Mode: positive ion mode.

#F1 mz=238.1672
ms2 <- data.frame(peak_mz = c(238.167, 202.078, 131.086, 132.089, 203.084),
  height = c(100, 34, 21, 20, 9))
The ion is C18H21+. What was isolated is the M+1 isotope of that ion. Elutes at 172 s. Collision energy 21.

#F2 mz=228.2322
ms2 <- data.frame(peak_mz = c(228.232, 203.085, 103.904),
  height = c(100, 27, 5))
Best ion formula, uncertain: C14H30NO+. This scan alone may not settle the call. Elutes at 182 s. Collision energy 21.

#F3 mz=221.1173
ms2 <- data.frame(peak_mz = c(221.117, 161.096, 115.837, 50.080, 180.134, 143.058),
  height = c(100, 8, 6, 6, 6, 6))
Best ion formula, uncertain: C13H17O3+. This scan alone may not settle the call. Elutes at 170 s. Collision energy 21.

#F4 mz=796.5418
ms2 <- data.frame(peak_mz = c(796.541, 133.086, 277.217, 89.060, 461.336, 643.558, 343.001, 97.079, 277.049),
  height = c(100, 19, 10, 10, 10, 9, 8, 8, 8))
Best ion formula, uncertain: C40H78NO14+. The call may need more than this one scan. Elutes at 182 s. Collision energy 21.

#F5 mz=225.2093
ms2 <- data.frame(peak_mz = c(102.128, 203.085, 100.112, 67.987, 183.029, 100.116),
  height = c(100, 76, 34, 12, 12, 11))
Formula: undetermined. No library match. The spectrum may be mixed. Elutes at 179 s. Collision energy 21.

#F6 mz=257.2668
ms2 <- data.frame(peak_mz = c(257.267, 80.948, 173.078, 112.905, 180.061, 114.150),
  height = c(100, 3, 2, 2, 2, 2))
Best ion formula, uncertain: C16H34NO+. What was isolated is the M+1 isotope of that ion. Elutes at 174 s. Collision energy 21.

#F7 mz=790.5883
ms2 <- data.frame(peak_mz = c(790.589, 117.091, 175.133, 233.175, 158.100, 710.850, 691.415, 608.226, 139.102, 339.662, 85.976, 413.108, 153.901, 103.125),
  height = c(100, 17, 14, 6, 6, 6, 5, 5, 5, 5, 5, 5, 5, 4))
The ion is C39H84NO14+. This scan alone may not settle the call. Elutes at 176 s. Collision energy 21.

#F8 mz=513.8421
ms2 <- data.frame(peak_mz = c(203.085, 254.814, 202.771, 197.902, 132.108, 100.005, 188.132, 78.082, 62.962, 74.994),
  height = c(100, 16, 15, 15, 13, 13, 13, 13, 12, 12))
Likely inorganic or metal-containing ion. This scan alone may not settle the call. Elutes at 171 s. Collision energy 21.

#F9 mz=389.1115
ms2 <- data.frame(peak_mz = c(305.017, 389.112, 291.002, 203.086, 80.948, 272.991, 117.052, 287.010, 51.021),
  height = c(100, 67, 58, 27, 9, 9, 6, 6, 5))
Likely metal adduct ion. Elutes at 176 s. Collision energy 21.

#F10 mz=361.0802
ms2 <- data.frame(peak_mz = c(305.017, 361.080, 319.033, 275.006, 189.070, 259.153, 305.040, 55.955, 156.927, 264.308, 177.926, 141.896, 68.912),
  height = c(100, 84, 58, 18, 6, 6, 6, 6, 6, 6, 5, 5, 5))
Likely metal adduct ion. Elutes at 175 s. Collision energy 21.

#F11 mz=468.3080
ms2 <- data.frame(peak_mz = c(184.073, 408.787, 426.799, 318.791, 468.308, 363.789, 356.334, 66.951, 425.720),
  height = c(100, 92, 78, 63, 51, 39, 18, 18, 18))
The ion is C22H47NO7P+. Much of the strong signal is not assigned to this ion. The spectrum may be mixed. Elutes at 181 s. Collision energy 21.

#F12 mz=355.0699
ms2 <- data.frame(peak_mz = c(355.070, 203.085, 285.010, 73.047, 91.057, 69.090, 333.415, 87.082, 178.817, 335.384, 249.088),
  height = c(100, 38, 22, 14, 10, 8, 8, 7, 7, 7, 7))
Likely siloxane background ion. Elutes at 181 s. Collision energy 21.

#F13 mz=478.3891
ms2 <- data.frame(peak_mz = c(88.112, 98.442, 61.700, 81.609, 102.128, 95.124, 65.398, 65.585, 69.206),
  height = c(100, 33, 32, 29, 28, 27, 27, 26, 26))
Best ion formula, uncertain: C29H52NO4+. Much of the strong signal is not assigned to this ion. Elutes at 169 s. Collision energy 21.

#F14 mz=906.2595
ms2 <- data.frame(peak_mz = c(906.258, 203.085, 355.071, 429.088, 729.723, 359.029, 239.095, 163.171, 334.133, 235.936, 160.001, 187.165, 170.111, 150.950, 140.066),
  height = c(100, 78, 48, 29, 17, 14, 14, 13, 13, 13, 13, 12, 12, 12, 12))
Likely siloxane background ion. Elutes at 180 s. Collision energy 21.

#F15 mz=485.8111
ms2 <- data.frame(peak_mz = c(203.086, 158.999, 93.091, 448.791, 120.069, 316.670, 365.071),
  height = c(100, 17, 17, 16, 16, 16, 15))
Likely inorganic or metal-containing ion. This scan alone may not settle the call. Elutes at 175 s. Collision energy 21.

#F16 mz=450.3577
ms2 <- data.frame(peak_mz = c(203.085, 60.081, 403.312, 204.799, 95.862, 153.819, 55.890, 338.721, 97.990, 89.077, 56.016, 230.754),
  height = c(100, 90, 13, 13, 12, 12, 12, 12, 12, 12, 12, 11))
Best ion formula, uncertain: C27H48NO4+. This scan alone may not settle the call. Elutes at 180 s. Collision energy 21.

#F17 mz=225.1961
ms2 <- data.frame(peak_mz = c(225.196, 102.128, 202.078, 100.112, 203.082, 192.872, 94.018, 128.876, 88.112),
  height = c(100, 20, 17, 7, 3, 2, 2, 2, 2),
  annotation = c("C13H25N2O+ precursor", "C6H16N+", NA, "C6H14N+", NA, NA, NA, NA, "C5H14N+"))
Best ion formula, uncertain: C13H25N2O+. The spectrum may be mixed. Elutes at 173 s. Collision energy 21.
Possible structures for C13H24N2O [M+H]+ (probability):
Dicyclohexylurea, O=C(NC1CCCCC1)NC1CCCCC1: 0.19
none of these: 0.81

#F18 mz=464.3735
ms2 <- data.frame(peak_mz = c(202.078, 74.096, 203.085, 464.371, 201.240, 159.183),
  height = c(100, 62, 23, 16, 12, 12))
Best ion formula, uncertain: C28H50NO4+. This scan alone may not settle the call. Elutes at 173 s. Collision energy 21.

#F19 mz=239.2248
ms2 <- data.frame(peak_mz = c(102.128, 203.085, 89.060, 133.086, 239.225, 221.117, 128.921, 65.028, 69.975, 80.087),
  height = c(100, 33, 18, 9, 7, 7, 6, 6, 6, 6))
Formula: undetermined. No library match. Elutes at 179 s. Collision energy 21.

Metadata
Sample origin: Homo sapiens; human cytomegalovirus
Mass spectrometer: Thermo Orbitrap Exploris 240
Treatment: HCMV infection with vehicle (water)
Strain: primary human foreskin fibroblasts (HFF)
Material: cultured primary fibroblast cells
Method: positive mode, reversed phase C18
Time: 72 hours post infection
Sample metadata: dna synthesis inhibtor: H20 Time
Data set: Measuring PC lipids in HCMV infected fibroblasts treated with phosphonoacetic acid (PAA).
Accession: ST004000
